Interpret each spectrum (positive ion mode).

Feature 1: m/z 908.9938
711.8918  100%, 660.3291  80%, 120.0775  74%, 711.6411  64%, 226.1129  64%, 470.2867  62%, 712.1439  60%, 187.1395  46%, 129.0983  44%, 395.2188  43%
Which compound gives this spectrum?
Unassigned. Observed at 270 s.

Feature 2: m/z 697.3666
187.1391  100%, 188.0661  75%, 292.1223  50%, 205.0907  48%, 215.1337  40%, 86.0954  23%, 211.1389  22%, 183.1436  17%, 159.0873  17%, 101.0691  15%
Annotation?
No annotation. Observed at 284 s.

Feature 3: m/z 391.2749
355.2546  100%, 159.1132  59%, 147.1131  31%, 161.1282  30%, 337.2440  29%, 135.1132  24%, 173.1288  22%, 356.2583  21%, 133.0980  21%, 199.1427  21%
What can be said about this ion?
Neutral losses: 2 H2O to 355.2546, 3 H2O to 337.2440. Fragments with one fitting formula: 161.1282 C7H17N2O2+, 147.1131 C6H15N2O2+. Observed at 288 s.

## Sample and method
Species: Mus musculus
Instrument: impact
Method: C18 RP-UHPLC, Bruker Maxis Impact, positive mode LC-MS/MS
Tags: GNPS, Metabolomics, mus musculus
